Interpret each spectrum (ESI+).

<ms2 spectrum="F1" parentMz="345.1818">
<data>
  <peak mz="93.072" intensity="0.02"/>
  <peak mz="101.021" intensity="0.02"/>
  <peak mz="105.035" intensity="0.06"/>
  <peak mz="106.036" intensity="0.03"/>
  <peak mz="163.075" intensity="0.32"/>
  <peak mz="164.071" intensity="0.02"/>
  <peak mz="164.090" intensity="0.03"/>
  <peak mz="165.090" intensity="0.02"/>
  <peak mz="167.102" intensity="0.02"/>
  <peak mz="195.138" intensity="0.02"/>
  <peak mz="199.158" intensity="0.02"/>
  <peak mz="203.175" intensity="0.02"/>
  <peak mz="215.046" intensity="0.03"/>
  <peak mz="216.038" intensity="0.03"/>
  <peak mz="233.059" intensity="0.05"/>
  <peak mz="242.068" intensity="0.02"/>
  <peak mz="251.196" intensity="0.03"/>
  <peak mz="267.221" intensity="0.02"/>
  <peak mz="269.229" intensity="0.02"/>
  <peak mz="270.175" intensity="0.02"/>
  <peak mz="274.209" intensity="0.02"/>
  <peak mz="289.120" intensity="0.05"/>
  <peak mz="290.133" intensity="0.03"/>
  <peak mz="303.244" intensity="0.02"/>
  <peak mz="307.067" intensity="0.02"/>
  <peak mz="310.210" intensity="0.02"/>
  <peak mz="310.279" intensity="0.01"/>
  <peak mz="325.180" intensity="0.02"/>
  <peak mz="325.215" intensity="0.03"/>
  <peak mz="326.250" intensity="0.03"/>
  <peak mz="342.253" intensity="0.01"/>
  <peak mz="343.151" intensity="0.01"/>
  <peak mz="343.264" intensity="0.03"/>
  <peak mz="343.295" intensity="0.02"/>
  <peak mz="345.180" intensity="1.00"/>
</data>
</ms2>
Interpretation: Likely formula C19H24N2O4 ([M+H]+, ion C19H25N2O4+). This scan alone may not settle the call. Eluted at 5.8 min.
Fragment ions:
345.180 C19H25N2O4+ precursor
289.120 C15H17N2O4+
215.046 C11H7N2O3+
195.138 C12H19O2+
167.102 C5H15N2O4+
165.090 C10H13O2+
164.071 C9H10NO2+
163.075 C10H11O2+
105.035 C7H5O+

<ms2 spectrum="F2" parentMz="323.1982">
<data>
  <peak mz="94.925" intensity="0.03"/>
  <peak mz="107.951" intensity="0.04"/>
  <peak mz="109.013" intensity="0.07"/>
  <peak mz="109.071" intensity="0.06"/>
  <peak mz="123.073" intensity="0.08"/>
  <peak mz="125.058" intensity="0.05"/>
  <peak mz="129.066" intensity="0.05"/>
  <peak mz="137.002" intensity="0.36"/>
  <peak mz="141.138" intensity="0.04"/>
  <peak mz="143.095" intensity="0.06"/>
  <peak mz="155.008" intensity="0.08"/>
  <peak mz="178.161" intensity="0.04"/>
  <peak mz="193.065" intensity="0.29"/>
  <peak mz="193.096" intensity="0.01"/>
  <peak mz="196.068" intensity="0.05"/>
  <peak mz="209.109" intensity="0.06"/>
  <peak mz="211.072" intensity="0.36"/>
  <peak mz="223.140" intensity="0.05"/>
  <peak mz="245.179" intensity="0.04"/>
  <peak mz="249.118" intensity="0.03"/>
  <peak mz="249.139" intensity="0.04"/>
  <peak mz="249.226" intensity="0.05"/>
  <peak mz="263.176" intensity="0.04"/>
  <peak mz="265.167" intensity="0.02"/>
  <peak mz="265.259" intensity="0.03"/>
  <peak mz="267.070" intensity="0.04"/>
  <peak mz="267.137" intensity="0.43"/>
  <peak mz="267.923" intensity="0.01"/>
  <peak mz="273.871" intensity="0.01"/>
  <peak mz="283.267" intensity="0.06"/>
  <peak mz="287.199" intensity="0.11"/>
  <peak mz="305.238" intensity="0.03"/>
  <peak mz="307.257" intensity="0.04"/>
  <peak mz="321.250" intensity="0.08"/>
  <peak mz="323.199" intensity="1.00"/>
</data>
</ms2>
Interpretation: Tentative composition C15H32O5P+. This scan alone may not settle the call. Eluted at 5.8 min.

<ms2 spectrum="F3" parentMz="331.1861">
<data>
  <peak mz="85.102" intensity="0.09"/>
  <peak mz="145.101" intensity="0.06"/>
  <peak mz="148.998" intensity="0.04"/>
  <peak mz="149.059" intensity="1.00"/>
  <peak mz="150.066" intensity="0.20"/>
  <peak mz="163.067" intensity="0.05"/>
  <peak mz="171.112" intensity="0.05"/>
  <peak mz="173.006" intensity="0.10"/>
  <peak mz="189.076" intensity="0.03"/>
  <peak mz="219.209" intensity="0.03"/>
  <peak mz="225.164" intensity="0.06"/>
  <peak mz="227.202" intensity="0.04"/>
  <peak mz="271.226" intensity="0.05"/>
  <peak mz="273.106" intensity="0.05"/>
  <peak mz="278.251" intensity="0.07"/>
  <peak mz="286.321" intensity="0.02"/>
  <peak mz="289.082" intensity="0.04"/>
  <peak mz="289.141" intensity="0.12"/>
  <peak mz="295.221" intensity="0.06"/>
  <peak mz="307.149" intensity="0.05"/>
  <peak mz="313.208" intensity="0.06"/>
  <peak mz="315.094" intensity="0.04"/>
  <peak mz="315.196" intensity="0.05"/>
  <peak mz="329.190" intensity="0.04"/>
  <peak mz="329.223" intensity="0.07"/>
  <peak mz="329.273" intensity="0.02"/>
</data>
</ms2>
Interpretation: [M+Na]+ of C18H28O4; best candidate, uncertain: 2-(2-heptoxyethoxy)ethyl benzoate, CCCCCCCOCCOCCOC(=O)c1ccccc1. This scan alone may not settle the call. Eluted at 5.8 min.
Fragment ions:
289.141 C15H22NaO4+
227.202 C14H27O2+
145.101 C11H13+
85.102 C6H13+
Candidates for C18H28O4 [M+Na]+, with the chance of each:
2-(2-heptoxyethoxy)ethyl benzoate, CCCCCCCOCCOCCOC(=O)c1ccccc1 (0.53)
something else (0.47)

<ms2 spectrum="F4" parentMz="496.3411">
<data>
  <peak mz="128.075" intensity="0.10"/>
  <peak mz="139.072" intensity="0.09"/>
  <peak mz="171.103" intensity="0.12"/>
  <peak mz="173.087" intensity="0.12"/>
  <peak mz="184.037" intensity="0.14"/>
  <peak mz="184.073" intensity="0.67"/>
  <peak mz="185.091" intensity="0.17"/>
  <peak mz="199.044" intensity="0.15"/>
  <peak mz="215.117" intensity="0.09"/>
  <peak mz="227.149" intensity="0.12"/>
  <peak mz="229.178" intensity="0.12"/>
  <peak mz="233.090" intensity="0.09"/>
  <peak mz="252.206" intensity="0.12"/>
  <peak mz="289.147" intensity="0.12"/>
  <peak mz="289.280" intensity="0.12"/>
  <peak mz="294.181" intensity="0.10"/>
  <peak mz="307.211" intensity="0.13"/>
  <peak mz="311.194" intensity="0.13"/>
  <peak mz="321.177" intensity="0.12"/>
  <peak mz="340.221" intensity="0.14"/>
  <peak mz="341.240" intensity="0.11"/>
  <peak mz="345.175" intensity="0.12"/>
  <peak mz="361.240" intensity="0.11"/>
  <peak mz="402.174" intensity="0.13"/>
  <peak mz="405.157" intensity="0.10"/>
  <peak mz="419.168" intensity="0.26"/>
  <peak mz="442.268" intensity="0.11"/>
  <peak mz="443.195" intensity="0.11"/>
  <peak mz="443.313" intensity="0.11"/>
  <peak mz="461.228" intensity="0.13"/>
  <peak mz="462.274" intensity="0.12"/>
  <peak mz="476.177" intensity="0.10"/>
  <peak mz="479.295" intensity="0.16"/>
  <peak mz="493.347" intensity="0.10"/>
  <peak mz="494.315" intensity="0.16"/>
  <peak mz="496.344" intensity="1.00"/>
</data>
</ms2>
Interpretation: Composition C24H51NO7P+; not identified further. This scan alone may not settle the call. Eluted at 5.8 min.

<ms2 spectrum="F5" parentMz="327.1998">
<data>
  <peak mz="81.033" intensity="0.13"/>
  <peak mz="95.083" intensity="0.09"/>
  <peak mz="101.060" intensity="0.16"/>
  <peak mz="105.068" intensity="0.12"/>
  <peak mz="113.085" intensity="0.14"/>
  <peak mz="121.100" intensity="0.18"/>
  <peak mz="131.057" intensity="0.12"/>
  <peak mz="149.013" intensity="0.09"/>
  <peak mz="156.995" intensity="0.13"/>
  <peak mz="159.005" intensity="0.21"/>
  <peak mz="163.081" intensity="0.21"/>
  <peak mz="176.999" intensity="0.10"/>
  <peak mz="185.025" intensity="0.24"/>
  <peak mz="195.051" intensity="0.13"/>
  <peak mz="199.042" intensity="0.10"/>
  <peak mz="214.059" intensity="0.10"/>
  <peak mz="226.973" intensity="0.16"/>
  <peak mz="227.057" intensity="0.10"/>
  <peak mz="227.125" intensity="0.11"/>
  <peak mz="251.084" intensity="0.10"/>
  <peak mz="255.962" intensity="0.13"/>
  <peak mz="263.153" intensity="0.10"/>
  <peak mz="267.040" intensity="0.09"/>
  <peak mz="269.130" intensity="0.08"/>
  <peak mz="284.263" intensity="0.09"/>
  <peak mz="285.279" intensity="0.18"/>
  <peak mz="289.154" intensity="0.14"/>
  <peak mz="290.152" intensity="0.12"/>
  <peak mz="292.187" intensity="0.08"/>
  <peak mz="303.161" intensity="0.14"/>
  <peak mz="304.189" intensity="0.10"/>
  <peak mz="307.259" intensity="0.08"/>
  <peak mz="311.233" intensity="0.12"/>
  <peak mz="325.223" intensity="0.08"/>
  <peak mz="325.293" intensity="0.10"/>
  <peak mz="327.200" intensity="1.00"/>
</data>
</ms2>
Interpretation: Tentative composition C14H31O8+. This spectrum alone may not be enough to confirm it. Eluted at 5.9 min.

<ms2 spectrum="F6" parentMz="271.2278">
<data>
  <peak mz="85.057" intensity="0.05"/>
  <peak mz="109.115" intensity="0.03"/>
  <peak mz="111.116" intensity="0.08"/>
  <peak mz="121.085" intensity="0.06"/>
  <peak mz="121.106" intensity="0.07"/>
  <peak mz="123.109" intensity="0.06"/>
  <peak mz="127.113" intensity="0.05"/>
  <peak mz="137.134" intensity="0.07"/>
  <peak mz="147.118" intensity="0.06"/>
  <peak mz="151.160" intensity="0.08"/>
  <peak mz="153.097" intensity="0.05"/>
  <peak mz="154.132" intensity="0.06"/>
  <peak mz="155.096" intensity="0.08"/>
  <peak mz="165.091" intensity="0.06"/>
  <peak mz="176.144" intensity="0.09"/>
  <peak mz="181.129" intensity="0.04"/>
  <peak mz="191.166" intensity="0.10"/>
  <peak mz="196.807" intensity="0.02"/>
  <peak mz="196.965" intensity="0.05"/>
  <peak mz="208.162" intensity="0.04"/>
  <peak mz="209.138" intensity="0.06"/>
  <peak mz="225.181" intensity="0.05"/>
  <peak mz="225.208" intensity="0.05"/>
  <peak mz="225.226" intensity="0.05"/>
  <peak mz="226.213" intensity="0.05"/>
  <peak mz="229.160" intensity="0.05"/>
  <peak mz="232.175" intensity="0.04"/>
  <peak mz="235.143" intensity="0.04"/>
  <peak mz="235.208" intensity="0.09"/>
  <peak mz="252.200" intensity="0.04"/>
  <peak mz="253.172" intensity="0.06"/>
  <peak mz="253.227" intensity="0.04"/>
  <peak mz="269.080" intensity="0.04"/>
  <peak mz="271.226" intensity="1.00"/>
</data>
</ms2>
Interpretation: Tentative composition C16H31O3+. This scan alone may not settle the call. Eluted at 5.9 min.

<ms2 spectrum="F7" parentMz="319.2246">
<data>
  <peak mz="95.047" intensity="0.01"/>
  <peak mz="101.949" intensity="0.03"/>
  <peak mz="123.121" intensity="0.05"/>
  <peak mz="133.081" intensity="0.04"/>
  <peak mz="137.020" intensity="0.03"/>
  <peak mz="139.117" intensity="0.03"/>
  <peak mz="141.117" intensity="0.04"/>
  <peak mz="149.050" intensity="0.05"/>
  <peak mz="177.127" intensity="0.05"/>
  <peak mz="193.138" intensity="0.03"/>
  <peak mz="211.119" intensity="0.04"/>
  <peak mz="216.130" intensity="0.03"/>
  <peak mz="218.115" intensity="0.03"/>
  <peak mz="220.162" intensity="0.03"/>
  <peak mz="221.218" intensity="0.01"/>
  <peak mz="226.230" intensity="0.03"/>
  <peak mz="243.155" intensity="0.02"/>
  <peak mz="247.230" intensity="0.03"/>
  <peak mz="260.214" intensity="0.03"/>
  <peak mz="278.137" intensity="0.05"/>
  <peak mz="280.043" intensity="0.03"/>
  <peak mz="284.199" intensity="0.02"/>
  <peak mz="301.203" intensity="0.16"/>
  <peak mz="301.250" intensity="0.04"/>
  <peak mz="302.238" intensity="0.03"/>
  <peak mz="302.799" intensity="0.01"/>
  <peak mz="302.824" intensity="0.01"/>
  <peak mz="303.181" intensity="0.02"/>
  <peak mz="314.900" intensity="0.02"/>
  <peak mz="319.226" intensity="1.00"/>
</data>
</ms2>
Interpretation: Composition C20H31O3+; not identified further. This scan alone may not settle the call. Eluted at 5.9 min.

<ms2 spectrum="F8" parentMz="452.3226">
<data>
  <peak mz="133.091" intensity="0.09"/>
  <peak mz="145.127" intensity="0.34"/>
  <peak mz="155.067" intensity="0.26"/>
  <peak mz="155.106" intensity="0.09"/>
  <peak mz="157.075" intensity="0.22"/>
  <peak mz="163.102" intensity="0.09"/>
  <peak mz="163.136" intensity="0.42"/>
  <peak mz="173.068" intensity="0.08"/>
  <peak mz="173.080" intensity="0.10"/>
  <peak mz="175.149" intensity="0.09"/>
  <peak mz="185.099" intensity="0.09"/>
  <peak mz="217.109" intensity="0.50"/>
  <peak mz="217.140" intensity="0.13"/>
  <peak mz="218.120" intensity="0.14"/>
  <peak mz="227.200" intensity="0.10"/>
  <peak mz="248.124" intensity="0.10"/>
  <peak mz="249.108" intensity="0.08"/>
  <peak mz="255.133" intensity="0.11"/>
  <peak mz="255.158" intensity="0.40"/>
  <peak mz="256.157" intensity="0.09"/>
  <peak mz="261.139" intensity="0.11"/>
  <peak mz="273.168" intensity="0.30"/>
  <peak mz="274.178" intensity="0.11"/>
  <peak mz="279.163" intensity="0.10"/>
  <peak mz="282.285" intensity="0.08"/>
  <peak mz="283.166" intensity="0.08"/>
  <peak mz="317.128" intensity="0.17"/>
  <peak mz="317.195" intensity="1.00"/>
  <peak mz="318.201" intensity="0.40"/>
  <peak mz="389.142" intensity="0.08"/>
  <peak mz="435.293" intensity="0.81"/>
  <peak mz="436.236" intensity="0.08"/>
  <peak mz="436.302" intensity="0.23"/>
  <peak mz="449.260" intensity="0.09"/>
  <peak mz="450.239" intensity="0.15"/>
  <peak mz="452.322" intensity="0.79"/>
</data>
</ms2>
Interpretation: Tentative composition C22H46NO8+. Eluted at 6.0 min.
Fragment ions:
452.322 C22H46NO8+ precursor
435.293 C22H43O8+
227.200 C14H27O2+
218.120 C13H16NO2+
175.149 C13H19+
173.080 C8H13O4+
155.106 C9H15O2+

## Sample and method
Species: Homo sapiens
Acquired on: maXis
This injection: method: reverse phase C18, positive ESI, maXis II; extract: 80% methanol; clinical group: deceased; material: skin swab; treatment: decomposition of donor body outdoors
Study: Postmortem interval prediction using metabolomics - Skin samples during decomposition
